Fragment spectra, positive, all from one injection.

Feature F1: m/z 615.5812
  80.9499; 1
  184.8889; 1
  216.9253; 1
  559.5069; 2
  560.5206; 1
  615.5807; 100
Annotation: Ion formula C38H76N2NaO2+; adduct and structure open. This ion alone may not settle the call. RT = 12.0 min

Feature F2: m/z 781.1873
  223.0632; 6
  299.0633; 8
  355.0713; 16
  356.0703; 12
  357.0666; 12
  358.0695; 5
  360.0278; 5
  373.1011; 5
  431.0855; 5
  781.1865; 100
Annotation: Likely siloxane background ion. RT = 10.0 min

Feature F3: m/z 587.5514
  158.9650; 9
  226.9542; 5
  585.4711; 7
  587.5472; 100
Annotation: Likely inorganic or metal-containing ion. A better scan would help confirm this. RT = 11.6 min

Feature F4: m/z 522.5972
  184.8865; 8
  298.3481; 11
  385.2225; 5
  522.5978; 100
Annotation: Ion formula C36H76N+; adduct and structure open. RT = 8.8 min

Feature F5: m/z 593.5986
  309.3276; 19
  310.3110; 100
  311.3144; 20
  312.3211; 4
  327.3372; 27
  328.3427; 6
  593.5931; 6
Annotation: [M+H]+ of C38H76N2O2; probably CCCCCCCCCCCCCCCCCC(=O)NCCNC(=O)CCCCCCCCCCCCCCCCC or a near isomer. Class: Fatty Acyls. RT = 12.1 min.
Ranked candidates for C38H76N2O2 [M+H]+: CCCCCCCCCCCCCCCCCC(=O)NCCNC(=O)CCCCCCCCCCCCCCCCC, p=75%; other, p=25%

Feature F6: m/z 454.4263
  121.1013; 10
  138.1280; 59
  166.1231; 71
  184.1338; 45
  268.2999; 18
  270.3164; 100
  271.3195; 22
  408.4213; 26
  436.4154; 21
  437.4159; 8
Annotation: [M+H]+ of C28H55NO3; a weak lead is 10-(octadecylamino)-10-oxodecanoic acid, CCCCCCCCCCCCCCCCCCNC(=O)CCCCCCCCC(=O)O or something close to it. Class: Fatty Acyls. RT = 9.2 min.
Ranked candidates for C28H55NO3 [M+H]+: 10-(octadecylamino)-10-oxodecanoic acid, CCCCCCCCCCCCCCCCCCNC(=O)CCCCCCCCC(=O)O, p=69%; other, p=31%

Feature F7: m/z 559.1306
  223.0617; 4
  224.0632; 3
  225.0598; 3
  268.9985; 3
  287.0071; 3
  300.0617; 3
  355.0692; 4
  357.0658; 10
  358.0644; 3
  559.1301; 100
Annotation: Likely siloxane background ion. A better scan would help confirm this. RT = 8.5 min

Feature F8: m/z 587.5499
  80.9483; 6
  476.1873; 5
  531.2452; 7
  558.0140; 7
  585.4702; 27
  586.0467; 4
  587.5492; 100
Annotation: Ion formula C36H72N2NaO2+; adduct and structure open. This ion alone may not settle the call. RT = 9.9 min

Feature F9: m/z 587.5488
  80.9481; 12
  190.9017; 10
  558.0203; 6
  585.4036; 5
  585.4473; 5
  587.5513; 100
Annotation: Likely inorganic or metal-containing ion. A better scan would help confirm this. RT = 11.1 min

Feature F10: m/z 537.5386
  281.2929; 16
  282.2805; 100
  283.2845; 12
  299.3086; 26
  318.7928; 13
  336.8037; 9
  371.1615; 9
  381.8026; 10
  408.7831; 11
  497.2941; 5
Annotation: [M+H]+ of C34H68N2O2; a weak lead is N-[2-(hexadecanoylamino)ethyl]hexadecanamide, CCCCCCCCCCCCCCCC(=O)NCCNC(=O)CCCCCCCCCCCCCCC or something close to it. Class: Fatty Acyls. RT = 11.0 min.
Ranked candidates for C34H68N2O2 [M+H]+: N-[2-(hexadecanoylamino)ethyl]hexadecanamide, CCCCCCCCCCCCCCCC(=O)NCCNC(=O)CCCCCCCCCCCCCCC, p=64%; other, p=36%

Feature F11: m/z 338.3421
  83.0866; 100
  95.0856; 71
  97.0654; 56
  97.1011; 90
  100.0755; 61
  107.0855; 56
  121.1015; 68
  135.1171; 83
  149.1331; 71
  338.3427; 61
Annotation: Likely formula C22H43NO ([M+H]+, ion C22H44NO+). Class: Fatty Acyls. RT = 9.3 min

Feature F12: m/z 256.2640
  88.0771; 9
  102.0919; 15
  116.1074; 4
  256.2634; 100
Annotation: [M+H]+ of C16H33NO; probably Palmitamide, CCCCCCCCCCCCCCCC(N)=O or a near isomer. Class: Fatty Acyls. RT = 7.9 min.
Ranked candidates for C16H33NO [M+H]+: Palmitamide, CCCCCCCCCCCCCCCC(N)=O, p=76%; other, p=24%

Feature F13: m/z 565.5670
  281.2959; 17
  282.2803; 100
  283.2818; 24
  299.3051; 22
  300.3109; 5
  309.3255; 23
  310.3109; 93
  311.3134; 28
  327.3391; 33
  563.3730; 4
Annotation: [M+H]+ of C36H72N2O2; probably N-[2-(hexadecanoylamino)ethyl]octadecanamide, CCCCCCCCCCCCCCCCCC(=O)NCCNC(=O)CCCCCCCCCCCCCCC or a near isomer. Class: Fatty Acyls. RT = 10.5 min.
Ranked candidates for C36H72N2O2 [M+H]+: N-[2-(hexadecanoylamino)ethyl]octadecanamide, CCCCCCCCCCCCCCCCCC(=O)NCCNC(=O)CCCCCCCCCCCCCCC, p=73%; other, p=27%

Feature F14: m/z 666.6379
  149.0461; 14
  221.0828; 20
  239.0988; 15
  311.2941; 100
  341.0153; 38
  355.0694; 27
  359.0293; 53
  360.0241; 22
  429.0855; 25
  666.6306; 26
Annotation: Likely siloxane background ion. RT = 9.5 min

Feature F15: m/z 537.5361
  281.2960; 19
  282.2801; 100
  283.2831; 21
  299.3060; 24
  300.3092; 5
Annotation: [M+H]+ of C34H68N2O2; a weak lead is N-[2-(hexadecanoylamino)ethyl]hexadecanamide, CCCCCCCCCCCCCCCC(=O)NCCNC(=O)CCCCCCCCCCCCCCC or something close to it. Class: Fatty Acyls. RT = 11.5 min.
Ranked candidates for C34H68N2O2 [M+H]+: N-[2-(hexadecanoylamino)ethyl]hexadecanamide, CCCCCCCCCCCCCCCC(=O)NCCNC(=O)CCCCCCCCCCCCCCC, p=68%; other, p=32%

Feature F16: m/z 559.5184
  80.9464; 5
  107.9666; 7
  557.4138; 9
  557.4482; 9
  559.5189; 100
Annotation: Ion formula C34H68N2NaO2+; adduct and structure open. This ion alone may not settle the call. RT = 11.4 min

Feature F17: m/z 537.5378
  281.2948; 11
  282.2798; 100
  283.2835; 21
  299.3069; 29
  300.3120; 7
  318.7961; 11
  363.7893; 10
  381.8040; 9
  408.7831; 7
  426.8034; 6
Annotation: [M+H]+ of C34H68N2O2; a weak lead is N-[2-(hexadecanoylamino)ethyl]hexadecanamide, CCCCCCCCCCCCCCCC(=O)NCCNC(=O)CCCCCCCCCCCCCCC or something close to it. Class: Fatty Acyls. RT = 10.5 min.
Ranked candidates for C34H68N2O2 [M+H]+: N-[2-(hexadecanoylamino)ethyl]hexadecanamide, CCCCCCCCCCCCCCCC(=O)NCCNC(=O)CCCCCCCCCCCCCCC, p=64%; other, p=36%

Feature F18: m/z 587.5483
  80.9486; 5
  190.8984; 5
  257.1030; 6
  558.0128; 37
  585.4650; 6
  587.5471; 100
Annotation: Likely inorganic or metal-containing ion. A better scan would help confirm this. RT = 10.5 min

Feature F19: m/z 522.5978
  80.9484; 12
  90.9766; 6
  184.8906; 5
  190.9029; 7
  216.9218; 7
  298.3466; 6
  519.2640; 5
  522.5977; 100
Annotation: Tentative composition C36H76N+. RT = 11.6 min

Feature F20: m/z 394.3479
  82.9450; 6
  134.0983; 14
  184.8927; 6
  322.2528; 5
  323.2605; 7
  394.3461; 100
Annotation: Ion formula C28H44N+; adduct and structure open. RT = 10.0 min

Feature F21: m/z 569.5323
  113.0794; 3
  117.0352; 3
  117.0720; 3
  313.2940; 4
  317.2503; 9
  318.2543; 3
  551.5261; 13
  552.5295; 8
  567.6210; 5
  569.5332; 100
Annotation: Tentative composition C39H69O2+. A better scan would help confirm this. RT = 8.5 min

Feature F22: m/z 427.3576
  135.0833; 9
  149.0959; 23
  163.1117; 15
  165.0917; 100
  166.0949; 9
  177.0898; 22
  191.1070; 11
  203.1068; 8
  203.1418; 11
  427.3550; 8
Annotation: Likely formula C29H46O2 ([M+H]+, ion C29H47O2+). Class: Prenol lipids. A better scan would help confirm this. RT = 8.3 min.
Ranked candidates for C29H46O2 [M+H]+: CC(C)=CCCC(C)=CCCC(C)CCCC1(C)CCc2c(C)c(O)c(C)c(C)c2O1, p=30%; CC(C)=CCCC(C)=CCCC(C)=CCCC(C)CCc1c(C)c(O)c(C)c(C)c1O, p=5%; other, p=65%

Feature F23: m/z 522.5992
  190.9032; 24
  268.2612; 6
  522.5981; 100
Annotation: Tentative composition C36H76N+. A better scan would help confirm this. RT = 11.2 min

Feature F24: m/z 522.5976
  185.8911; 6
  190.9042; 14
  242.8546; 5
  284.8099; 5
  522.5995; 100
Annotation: Tentative composition C36H76N+. RT = 10.1 min

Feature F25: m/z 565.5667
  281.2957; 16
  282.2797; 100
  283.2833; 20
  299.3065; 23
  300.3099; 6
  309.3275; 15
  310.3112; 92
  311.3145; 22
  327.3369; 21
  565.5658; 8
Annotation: [M+H]+ of C36H72N2O2; probably N-[2-(hexadecanoylamino)ethyl]octadecanamide, CCCCCCCCCCCCCCCCCC(=O)NCCNC(=O)CCCCCCCCCCCCCCC or a near isomer. Class: Fatty Acyls. RT = 10.0 min.
Ranked candidates for C36H72N2O2 [M+H]+: N-[2-(hexadecanoylamino)ethyl]octadecanamide, CCCCCCCCCCCCCCCCCC(=O)NCCNC(=O)CCCCCCCCCCCCCCC, p=73%; other, p=27%

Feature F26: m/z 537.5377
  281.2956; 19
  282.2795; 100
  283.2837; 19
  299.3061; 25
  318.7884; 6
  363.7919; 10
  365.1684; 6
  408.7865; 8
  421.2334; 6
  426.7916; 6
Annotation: [M+H]+ of C34H68N2O2; a weak lead is N-[2-(hexadecanoylamino)ethyl]hexadecanamide, CCCCCCCCCCCCCCCC(=O)NCCNC(=O)CCCCCCCCCCCCCCC or something close to it. A better scan would help confirm this. RT = 10.0 min.
Ranked candidates for C34H68N2O2 [M+H]+: N-[2-(hexadecanoylamino)ethyl]hexadecanamide, CCCCCCCCCCCCCCCC(=O)NCCNC(=O)CCCCCCCCCCCCCCC, p=56%; 2-hexyl-N-[2-(2-hexyldecanoylamino)ethyl]decanamide, CCCCCCCCC(CCCCCC)C(=O)NCCNC(=O)C(CCCCCC)CCCCCCCC, p=3%; other, p=41%

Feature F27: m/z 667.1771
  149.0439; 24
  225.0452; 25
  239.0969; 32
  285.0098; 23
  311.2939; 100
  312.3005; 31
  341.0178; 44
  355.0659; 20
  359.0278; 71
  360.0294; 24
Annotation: Likely siloxane background ion. RT = 9.6 min

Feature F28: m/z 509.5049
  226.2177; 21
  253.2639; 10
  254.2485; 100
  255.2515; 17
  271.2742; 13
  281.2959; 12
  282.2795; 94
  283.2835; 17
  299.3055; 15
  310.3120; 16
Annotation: [M+H]+ of C32H64N2O2; a weak lead is N-[2-(tetradecanoylamino)ethyl]hexadecanamide, CCCCCCCCCCCCCCCC(=O)NCCNC(=O)CCCCCCCCCCCCC or something close to it. Class: Fatty Acyls. RT = 10.7 min.
Ranked candidates for C32H64N2O2 [M+H]+: N-[2-(tetradecanoylamino)ethyl]hexadecanamide, CCCCCCCCCCCCCCCC(=O)NCCNC(=O)CCCCCCCCCCCCC, p=50%; other, p=50%

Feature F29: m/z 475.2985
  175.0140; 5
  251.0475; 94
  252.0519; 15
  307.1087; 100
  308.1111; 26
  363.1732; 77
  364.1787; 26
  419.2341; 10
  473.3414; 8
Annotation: Likely formula C28H43O4P ([M+H]+, ion C28H44O4P+). Class: Organic phosphoric acids and derivatives. RT = 8.4 min.
Ranked candidates for C28H43O4P [M+H]+: bis(2,4-ditert-butylphenyl) hydrogen phosphate, CC(C)(C)c1ccc(OP(=O)(O)Oc2ccc(C(C)(C)C)cc2C(C)(C)C)c(C(C)(C)C)c1, p=30%; bis(2,6-ditert-butylphenyl) hydrogen phosphate, CC(C)(C)c1cccc(C(C)(C)C)c1OP(=O)(O)Oc1c(C(C)(C)C)cccc1C(C)(C)C, p=7%; CC(C)(C)CC(C)(C)c1ccc(OP(=O)(O)Oc2ccc(C(C)(C)CC(C)(C)C)cc2)cc1, p=4%; bis(3,5-ditert-butylphenyl) hydrogen phosphate, CC(C)(C)c1cc(OP(=O)(O)Oc2cc(C(C)(C)C)cc(C(C)(C)C)c2)cc(C(C)(C)C)c1, p=3%; other, p=56%

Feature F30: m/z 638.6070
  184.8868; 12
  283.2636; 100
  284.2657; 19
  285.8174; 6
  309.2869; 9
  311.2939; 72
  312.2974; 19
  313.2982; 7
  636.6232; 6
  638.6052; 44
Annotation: Tentative composition C40H80NO4+. RT = 9.4 min

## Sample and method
Sample origin: Acinonyx jubatus
Acquired on: maXis
This injection: material: feces; health: healthy; treatment: pre-transition diet
Study: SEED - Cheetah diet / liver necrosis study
Tags: cheetah, liver, diet, food, fecal
